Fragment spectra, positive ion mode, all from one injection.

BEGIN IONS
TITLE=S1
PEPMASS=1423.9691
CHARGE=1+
274.9709 100 C3H10NaO9P2+
575.5067 83
256.9602 11 C3H8NaO8P2+
849.4688 7
603.5388 6
237.2222 6 C16H29O+
547.4763 6
265.2539 5 C18H33O+
95.0860 4 C7H11+
135.1179 4 C10H15+
121.1019 4 C9H13+
195.0044 3
97.1018 3
109.1016 3
176.9935 3
585.2214 2
123.1173 2
149.1332 2
END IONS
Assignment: Tentatively the lipid CL 68:4 (C77H142O17P2, [M+Na]+). Estimated probability 0.53. tR 25.0 min.

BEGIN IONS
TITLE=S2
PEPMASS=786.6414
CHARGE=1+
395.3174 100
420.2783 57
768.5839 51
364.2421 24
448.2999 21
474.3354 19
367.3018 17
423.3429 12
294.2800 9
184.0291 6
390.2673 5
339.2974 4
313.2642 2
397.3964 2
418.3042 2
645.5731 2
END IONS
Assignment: Ion formula probably C45H89NO7P+. tR 24.9 min.

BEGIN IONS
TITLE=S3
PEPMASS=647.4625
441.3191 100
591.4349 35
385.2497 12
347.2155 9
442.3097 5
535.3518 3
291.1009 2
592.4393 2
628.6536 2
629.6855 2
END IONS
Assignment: Composition C42H64O3P+; not identified further. A better scan would help confirm this. tR 24.9 min.

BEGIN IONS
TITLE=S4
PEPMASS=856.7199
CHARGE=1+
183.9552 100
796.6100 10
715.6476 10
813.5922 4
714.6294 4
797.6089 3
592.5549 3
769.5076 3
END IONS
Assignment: Ion formula probably C50H99NO7P+. A better scan would help confirm this. tR 24.9 min.

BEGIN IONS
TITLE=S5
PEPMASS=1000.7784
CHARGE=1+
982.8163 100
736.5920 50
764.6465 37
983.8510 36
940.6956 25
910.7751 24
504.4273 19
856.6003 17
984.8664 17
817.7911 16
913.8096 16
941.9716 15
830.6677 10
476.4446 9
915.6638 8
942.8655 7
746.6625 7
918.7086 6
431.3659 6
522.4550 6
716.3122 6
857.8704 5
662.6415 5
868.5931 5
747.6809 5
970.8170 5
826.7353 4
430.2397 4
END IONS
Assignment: Ion formula probably C60H107NO8P+. A better scan would help confirm this. tR 25.0 min.

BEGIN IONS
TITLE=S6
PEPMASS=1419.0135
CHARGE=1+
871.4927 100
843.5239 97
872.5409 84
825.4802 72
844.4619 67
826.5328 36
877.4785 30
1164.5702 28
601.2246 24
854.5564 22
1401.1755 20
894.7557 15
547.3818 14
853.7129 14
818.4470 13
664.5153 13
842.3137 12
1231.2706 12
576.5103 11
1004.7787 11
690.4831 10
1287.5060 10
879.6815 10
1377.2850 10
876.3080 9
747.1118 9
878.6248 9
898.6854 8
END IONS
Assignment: Ion formula probably C77H146NO17P2+. Much of the strong signal is not assigned to this ion. tR 25.0 min.

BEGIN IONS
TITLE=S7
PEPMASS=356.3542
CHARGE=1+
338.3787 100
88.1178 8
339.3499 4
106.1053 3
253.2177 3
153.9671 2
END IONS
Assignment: Composition C22H46NO2+; not identified further. Much of the strong signal is not assigned to this ion. tR 24.9 min.

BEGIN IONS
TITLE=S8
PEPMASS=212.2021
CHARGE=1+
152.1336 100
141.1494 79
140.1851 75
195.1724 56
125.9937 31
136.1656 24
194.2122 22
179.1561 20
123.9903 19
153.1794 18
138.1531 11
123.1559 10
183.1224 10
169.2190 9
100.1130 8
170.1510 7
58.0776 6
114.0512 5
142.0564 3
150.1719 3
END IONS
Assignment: Ion formula probably C13H26NO+. Much of the strong signal is not assigned to this ion. tR 25.0 min.

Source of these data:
Sample origin: Homo sapiens
Mass spectrometer: LTQ Orbitrap Velos
Run details: treatment: viral protein orf7b plasmid; strain: HEK293T; time: 48 h; material: cells
Dataset: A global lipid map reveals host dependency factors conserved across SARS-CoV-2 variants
